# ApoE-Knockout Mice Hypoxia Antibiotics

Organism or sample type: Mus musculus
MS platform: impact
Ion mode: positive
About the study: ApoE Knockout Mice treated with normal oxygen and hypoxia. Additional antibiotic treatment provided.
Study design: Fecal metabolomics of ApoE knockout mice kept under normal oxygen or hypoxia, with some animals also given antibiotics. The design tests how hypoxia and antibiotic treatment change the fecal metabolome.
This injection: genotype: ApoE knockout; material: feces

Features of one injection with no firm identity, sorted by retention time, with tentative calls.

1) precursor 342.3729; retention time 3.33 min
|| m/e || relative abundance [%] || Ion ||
|| 184.2073 || 7 ||  ||
|| 186.2219 || 16 || C12H28N+ ||
|| 187.2228 || 2 ||  ||
|| 200.1988 || 2 ||  ||
|| 202.2157 || 11 || C12H28NO+ ||
|| 288.2608 || 2 ||  ||
|| 306.2460 || 2 ||  ||
|| 306.2751 || 2 ||  ||
|| 308.2967 || 7 ||  ||
|| 342.3726 || 100 || C22H48NO+ (precursor) ||
Best ion formula, uncertain: C22H48NO+. Class: Organonitrogen compounds. Estimated probability 0.79.

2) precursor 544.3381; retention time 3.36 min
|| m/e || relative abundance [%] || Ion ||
|| 86.0977 || 6 ||  ||
|| 104.1073 || 17 || C5H14NO+ ||
|| 124.9994 || 5 || C2H6O4P+ ||
|| 146.9826 || 14 ||  ||
|| 184.0733 || 100 || C5H15NO4P+ ||
|| 185.0780 || 7 ||  ||
|| 337.2736 || 9 || C21H37O3+ ||
|| 339.2755 || 6 ||  ||
|| 483.2474 || 31 ||  ||
|| 484.2491 || 7 ||  ||
A weak lead: LPC 20:4, C28H50NO7P, [M+H]+. Estimated probability 0.70.

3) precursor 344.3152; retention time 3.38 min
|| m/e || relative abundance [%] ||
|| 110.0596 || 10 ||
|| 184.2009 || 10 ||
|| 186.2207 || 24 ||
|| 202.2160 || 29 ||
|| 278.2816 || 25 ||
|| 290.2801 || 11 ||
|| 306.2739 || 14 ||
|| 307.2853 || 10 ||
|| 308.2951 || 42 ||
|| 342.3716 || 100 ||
The ion is C20H42NO3+.

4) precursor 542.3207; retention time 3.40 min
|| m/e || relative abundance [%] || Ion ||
|| 104.1065 || 21 || C5H14NO+ ||
|| 124.9993 || 5 ||  ||
|| 146.9824 || 5 || C2H5NaO4P+ ||
|| 184.0735 || 100 ||  ||
|| 185.0760 || 5 ||  ||
|| 483.2475 || 18 || C23H41NaO7P+ (C3H9N lost) ||
|| 484.2511 || 6 ||  ||
Best ion formula, uncertain: C26H50NNaO7P+. Class: Glycerophospholipids. Estimated probability 0.87.

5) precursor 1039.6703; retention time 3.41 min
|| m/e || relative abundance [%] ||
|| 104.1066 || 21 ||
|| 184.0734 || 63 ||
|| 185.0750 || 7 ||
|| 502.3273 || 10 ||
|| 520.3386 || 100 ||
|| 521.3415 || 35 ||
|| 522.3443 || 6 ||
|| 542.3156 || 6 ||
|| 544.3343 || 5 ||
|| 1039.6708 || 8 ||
Best ion formula, uncertain: C52H101N2O14P2+. This scan alone may not settle the call. Much of the strong signal is not assigned to this ion.

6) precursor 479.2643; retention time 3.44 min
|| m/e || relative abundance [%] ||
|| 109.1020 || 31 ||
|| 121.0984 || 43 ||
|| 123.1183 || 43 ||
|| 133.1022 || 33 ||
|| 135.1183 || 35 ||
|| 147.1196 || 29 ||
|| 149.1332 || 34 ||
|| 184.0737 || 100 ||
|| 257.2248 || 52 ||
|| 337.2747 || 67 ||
No confident match or formula.

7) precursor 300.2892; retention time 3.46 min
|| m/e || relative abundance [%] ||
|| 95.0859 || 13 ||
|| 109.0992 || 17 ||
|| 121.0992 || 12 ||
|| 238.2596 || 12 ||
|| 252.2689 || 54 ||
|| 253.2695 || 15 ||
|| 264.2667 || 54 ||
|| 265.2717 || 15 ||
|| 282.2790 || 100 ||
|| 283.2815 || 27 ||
A weak lead: SPB 18:1;O2, C18H37NO2, [M+H]+.

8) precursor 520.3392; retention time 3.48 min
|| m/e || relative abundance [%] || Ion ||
|| 104.1070 || 14 || C5H14NO+ ||
|| 125.0000 || 7 || C2H6O4P+ ||
|| 146.9819 || 21 ||  ||
|| 184.0736 || 100 || C5H15NO4P+ ||
|| 185.0767 || 5 ||  ||
|| 313.2730 || 21 || C19H37O3+ ||
|| 314.2768 || 4 ||  ||
|| 459.2470 || 8 ||  ||
|| 520.3390 || 8 || C26H51NO7P+ (precursor) ||
A weak lead: LPC 18:2, C26H50NO7P, [M+H]+. Estimated probability 0.54.
